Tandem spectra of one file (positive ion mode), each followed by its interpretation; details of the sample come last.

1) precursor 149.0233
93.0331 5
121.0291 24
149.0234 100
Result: Composition C8H5O3+; not identified further. tR 453 s.
Peak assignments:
  149.0234 precursor
  121.0291 C7H5O2+ (loss of CO)
  93.0331 C6H5O+ (loss of C2O2)

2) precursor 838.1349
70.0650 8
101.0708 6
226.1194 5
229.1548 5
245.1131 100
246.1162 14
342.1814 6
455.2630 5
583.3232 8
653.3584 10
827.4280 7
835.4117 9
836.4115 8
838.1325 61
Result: By mass alone: 101.0708 C4H9N2O+, 70.0650 C4H8N+. No confident formula. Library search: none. tR 458 s.

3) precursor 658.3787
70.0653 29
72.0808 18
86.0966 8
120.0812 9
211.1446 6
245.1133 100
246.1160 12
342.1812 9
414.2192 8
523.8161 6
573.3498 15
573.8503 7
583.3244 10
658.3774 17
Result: By mass alone: 120.0812 C8H10N+, 86.0966 C5H12N+, 72.0808 C4H10N+, 70.0653 C4H8N+. Possible markers: 70.0653 (proline immonium). No confident formula. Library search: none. tR 459 s.

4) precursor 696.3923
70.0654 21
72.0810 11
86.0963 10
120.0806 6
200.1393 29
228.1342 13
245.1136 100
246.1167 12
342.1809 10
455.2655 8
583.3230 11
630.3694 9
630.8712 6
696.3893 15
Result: By mass alone: 120.0806 C8H10N+, 86.0963 C5H12N+, 72.0810 C4H10N+, 70.0654 C4H8N+. Possible markers: 70.0654 (proline immonium). No confident formula. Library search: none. tR 461 s.

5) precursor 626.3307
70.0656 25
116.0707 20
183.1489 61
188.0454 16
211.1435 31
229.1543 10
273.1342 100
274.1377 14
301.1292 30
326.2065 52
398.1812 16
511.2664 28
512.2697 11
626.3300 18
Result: Likely formula C31H43N7O7 ([M+H]+, ion C31H44N7O7+). tR 466 s.
Peak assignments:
  626.3300 precursor
  511.2664 C26H35N6O5+ (loss of C5H9NO2)
  398.1812 C20H24N5O4+
  326.2065 C16H28N3O4+
  229.1543 C11H21N2O3+
  211.1435 C11H19N2O2+
  188.0454 C9H6N3O2+
  183.1489 C10H19N2O+
  116.0707 C5H10NO2+
  70.0656 C4H8N+

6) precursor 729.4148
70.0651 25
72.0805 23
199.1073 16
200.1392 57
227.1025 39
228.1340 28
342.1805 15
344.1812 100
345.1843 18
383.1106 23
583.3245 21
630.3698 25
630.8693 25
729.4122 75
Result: By mass alone: 72.0805 C4H10N+, 70.0651 C4H8N+. Possible markers: 70.0651 (proline immonium). No confident formula. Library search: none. tR 481 s.

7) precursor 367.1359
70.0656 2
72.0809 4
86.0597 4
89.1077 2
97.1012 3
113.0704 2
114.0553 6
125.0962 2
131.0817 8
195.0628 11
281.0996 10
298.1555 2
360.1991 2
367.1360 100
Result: By mass alone: 131.0817 C5H11N2O2+, 125.0962 C8H13O+, 114.0553 C5H8NO2+, 113.0704 C5H9N2O+, 97.1012 C7H13+, 89.1077 C4H13N2+, 86.0597 C4H8NO+, 72.0809 C4H10N+, 70.0656 C4H8N+. Possible markers: 70.0656 (proline immonium). Tentative formulas, best first: C14H19N6O6+ 0.50; C14H27N2O5S2+ 0.37. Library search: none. tR 486 s.

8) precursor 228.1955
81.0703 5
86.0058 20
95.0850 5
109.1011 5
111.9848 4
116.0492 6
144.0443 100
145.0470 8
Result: Ion formula probably C13H26NO2+. This spectrum alone may not be enough to confirm it. Much of the strong signal is not assigned to this ion. tR 488 s.

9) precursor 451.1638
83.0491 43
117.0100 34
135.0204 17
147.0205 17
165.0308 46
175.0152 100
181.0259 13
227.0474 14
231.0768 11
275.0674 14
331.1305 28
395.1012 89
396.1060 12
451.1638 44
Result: Ion formula probably C19H33O8P2+. tR 495 s.
Peak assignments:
  451.1638 precursor
  395.1012 C15H25O8P2+ (loss of C4H8)
  227.0474 C10H12O4P+
  181.0259 C5H10O5P+
  175.0152 C6H8O4P+
  165.0308 C5H10O4P+
  147.0205 C5H8O3P+
  135.0204 C4H8O3P+
  83.0491 C5H7O+

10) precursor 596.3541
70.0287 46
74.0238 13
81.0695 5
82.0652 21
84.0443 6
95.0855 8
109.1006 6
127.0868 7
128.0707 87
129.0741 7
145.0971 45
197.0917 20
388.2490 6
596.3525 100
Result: Tentative formulas, best first: C30H50N3O9+ 0.58. The first would be C30H49N3O9 as [M+H]+. If C30H50N3O9+: assigned ions: 388.2490 C23H34NO4+, 197.0917 C9H13N2O3+, 145.0971 C6H13N2O2+, 128.0707 C6H10NO2+, 127.0868 C6H11N2O+, 109.1006 C8H13+, 95.0855 C7H11+, 84.0443 C4H6NO+, 82.0652 C5H8N+, 81.0695 C6H9+, 74.0238 C2H4NO2+, 70.0287 C3H4NO+. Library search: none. tR 510 s.

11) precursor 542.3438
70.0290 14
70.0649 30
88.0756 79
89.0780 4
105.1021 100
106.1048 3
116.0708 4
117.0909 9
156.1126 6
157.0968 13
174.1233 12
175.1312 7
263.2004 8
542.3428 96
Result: By mass alone: 174.1233 C7H16N3O2+, 156.1126 C7H14N3O+, 117.0909 C6H13O2+, 105.1021 C4H13N2O+, 88.0756 C4H10NO+, 70.0649 C4H8N+, 70.0290 C3H4NO+. Possible markers: 70.0649 (proline immonium). Tentative formulas, best first: C27H48N3O8+ 0.30. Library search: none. tR 511 s.

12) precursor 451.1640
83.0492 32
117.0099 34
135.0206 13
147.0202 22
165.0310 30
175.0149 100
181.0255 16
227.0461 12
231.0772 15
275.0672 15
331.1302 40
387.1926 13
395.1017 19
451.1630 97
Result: Ion formula probably C19H33O8P2+. tR 518 s.
Peak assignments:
  451.1630 precursor
  395.1017 C15H25O8P2+ (loss of C4H8)
  231.0772 C10H16O4P+
  227.0461 C10H12O4P+
  181.0255 C5H10O5P+
  175.0149 C6H8O4P+
  165.0310 C5H10O4P+
  147.0202 C5H8O3P+
  135.0206 C4H8O3P+
  83.0492 C5H7O+

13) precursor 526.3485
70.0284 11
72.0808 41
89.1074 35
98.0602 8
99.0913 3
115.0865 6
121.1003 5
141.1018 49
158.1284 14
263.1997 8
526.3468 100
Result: Tentative formulas, best first: C27H48N3O7+ 0.53. The first would be C27H47N3O7 as [M+H]+. If C27H48N3O7+: fragment formulas: 263.1997 C17H27O2+, 158.1284 C7H16N3O+, 141.1018 C7H13N2O+, 121.1003 C9H13+, 115.0865 C5H11N2O+, 99.0913 C5H11N2+, 98.0602 C5H8NO+, 89.1074 C4H13N2+, 72.0808 C4H10N+, 70.0284 C3H4NO+. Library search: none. tR 521 s.

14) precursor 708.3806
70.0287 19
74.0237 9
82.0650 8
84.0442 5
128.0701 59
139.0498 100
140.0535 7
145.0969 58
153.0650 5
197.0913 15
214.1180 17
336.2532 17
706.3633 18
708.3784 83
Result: By mass alone: 145.0969 C6H13N2O2+, 139.0498 C6H7N2O2+, 84.0442 C4H6NO+, 82.0650 C5H8N+, 74.0237 C2H4NO2+, 70.0287 C3H4NO+. No confident formula. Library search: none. tR 524 s.

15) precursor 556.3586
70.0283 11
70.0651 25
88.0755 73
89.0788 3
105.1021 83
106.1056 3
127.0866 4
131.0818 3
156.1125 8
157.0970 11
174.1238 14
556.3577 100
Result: By mass alone: 156.1125 C7H14N3O+, 105.1021 C4H13N2O+, 88.0755 C4H10NO+, 70.0651 C4H8N+, 70.0283 C3H4NO+. Possible markers: 70.0651 (proline immonium). Tentative formulas, best first: C28H50N3O8+ 0.35. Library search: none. tR 525 s.

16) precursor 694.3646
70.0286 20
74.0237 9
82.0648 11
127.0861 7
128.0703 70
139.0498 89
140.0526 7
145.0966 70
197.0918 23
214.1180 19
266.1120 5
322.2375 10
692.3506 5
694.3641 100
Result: By mass alone: 145.0966 C6H13N2O2+, 139.0498 C6H7N2O2+, 82.0648 C5H8N+, 74.0237 C2H4NO2+, 70.0286 C3H4NO+. No confident formula. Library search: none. tR 531 s.

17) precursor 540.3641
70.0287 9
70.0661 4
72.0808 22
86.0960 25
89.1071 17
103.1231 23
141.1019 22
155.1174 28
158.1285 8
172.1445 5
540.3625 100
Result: Ion formula probably C28H50N3O7+. tR 533 s.
Peak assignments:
  540.3625 precursor
  172.1445 C8H18N3O+
  158.1285 C7H16N3O+
  155.1174 C8H15N2O+
  141.1019 C7H13N2O+
  103.1231 C5H15N2+
  89.1071 C4H13N2+
  86.0960 C5H12N+
  72.0808 C4H10N+
  70.0661 C4H8N+
  70.0287 C3H4NO+

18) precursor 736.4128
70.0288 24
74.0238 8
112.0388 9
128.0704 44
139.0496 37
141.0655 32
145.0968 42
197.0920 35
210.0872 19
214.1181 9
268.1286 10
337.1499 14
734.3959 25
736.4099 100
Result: By mass alone: 145.0968 C6H13N2O2+, 141.0655 C6H9N2O2+, 139.0496 C6H7N2O2+, 112.0388 C5H6NO2+, 74.0238 C2H4NO2+, 70.0288 C3H4NO+. No confident formula. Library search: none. tR 534 s.

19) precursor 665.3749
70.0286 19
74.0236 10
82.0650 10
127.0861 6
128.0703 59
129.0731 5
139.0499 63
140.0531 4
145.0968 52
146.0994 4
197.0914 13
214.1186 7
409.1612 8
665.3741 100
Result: By mass alone: 145.0968 C6H13N2O2+, 139.0499 C6H7N2O2+, 82.0650 C5H8N+, 74.0236 C2H4NO2+, 70.0286 C3H4NO+. No confident formula. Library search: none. tR 545 s.

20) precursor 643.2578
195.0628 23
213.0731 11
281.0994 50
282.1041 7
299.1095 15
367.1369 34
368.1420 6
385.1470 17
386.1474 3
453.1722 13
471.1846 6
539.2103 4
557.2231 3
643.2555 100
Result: [M+Na]+ of C28H44O15, probably CC(O)CC(=O)OC(C)CC(=O)OC(C)CC(=O)OC(C)CC(=O)OC(C)CC(=O)OC(C)CC(=O)OC(C)CC(=O)O. Likely class: Carboxylic acids and derivatives. tR 547 s.
Peak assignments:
  643.2555 precursor
  453.1722 C20H30NaO10+ (loss of C8H14O5)
  385.1470 C16H26NaO9+
  367.1369 C16H24NaO8+
  299.1095 C12H20NaO7+
  281.0994 C12H18NaO6+
  213.0731 C8H14NaO5+
  195.0628 C8H12NaO4+
Candidates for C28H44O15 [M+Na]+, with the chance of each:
  80% CC(O)CC(=O)OC(C)CC(=O)OC(C)CC(=O)OC(C)CC(=O)OC(C)CC(=O)OC(C)CC(=O)OC(C)CC(=O)O
  20% something else

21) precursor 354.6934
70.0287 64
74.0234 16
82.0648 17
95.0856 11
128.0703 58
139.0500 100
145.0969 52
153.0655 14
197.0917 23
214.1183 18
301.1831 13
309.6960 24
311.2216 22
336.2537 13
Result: By mass alone: 145.0969 C6H13N2O2+, 139.0500 C6H7N2O2+, 95.0856 C7H11+, 82.0648 C5H8N+, 74.0234 C2H4NO2+, 70.0287 C3H4NO+. No confident formula. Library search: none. tR 551 s.

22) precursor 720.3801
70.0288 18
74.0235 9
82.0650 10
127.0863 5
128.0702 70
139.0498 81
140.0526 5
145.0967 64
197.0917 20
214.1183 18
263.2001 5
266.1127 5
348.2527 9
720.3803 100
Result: By mass alone: 145.0967 C6H13N2O2+, 139.0498 C6H7N2O2+, 82.0650 C5H8N+, 74.0235 C2H4NO2+, 70.0288 C3H4NO+. No confident formula. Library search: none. tR 561 s.

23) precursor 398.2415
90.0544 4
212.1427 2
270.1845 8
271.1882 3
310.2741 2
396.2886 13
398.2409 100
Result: Composition C21H33N3NaO3+; not identified further. This ion alone may not settle the call. tR 562 s.

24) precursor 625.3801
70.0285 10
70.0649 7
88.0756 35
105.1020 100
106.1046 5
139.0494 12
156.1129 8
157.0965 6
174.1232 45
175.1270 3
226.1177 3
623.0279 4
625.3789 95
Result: By mass alone: 174.1232 C7H16N3O2+, 156.1129 C7H14N3O+, 105.1020 C4H13N2O+, 88.0756 C4H10NO+, 70.0649 C4H8N+, 70.0285 C3H4NO+. Tentative formulas, best first: C31H53N4O9+ 0.10. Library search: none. tR 565 s.

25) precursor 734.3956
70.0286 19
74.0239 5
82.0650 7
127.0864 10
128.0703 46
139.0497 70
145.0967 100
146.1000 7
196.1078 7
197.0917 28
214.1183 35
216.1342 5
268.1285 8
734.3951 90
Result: By mass alone: 145.0967 C6H13N2O2+, 139.0497 C6H7N2O2+, 82.0650 C5H8N+, 74.0239 C2H4NO2+, 70.0286 C3H4NO+. No confident formula. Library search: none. tR 567 s.

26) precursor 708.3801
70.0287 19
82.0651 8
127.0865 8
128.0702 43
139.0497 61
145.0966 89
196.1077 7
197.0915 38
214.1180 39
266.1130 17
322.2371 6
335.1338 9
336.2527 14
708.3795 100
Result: By mass alone: 145.0966 C6H13N2O2+, 139.0497 C6H7N2O2+, 127.0865 C6H11N2O+, 82.0651 C5H8N+, 70.0287 C3H4NO+. No confident formula. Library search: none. tR 567 s.

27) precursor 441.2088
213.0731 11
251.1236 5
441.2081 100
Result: Likely formula C20H34O9 ([M+Na]+, ion C20H34NaO9+). tR 567 s.
Peak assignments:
  441.2081 precursor
  213.0731 C8H14NaO5+

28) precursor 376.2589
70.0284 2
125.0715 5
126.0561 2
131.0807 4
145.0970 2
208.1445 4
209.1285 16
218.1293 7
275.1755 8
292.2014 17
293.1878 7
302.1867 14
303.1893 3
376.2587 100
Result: [M+H]+ of C21H33N3O3; best candidate, uncertain: CC(C)(C)C(=O)Nc1cc(NC(=O)C(C)(C)C)cc(NC(=O)C(C)(C)C)c1. Likely class: Benzene and substituted derivatives. tR 569 s.
Peak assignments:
  376.2587 precursor
  302.1867 C17H24N3O2+ (loss of C4H10O)
  293.1878 C19H23N3+•
  292.2014 C16H26N3O2+ (loss of C5H8O)
  275.1755 C16H23N2O2+ (loss of C5H11NO)
  218.1293 C12H16N3O+ (loss of C9H18O2)
  209.1285 C11H17N2O2+ (loss of C10H17NO)
  208.1445 C11H18N3O+ (loss of C10H16O2)
  145.0970 C6H13N2O2+
  131.0807 C5H11N2O2+
  125.0715 C6H9N2O+
  70.0284 C3H4NO+
Candidates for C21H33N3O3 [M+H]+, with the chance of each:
  69% CC(C)(C)C(=O)Nc1cc(NC(=O)C(C)(C)C)cc(NC(=O)C(C)(C)C)c1
  31% something else

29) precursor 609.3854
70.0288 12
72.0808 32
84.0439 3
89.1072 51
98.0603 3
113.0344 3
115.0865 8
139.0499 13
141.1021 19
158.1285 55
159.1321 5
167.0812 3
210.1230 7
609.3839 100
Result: By mass alone: 158.1285 C7H16N3O+, 139.0499 C6H7N2O2+, 115.0865 C5H11N2O+, 113.0344 C4H5N2O2+, 98.0603 C5H8NO+, 89.1072 C4H13N2+, 84.0439 C4H6NO+, 72.0808 C4H10N+, 70.0288 C3H4NO+. Tentative formulas, best first: C31H53N4O8+ 0.20. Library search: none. tR 571 s.

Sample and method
Source: Burkholderia cenocepacia
MS platform: impact II
Extract: C18 SPE
Medium: M9 minimal medium
Strain: J2315
Method: positive mode, impact II
Dataset: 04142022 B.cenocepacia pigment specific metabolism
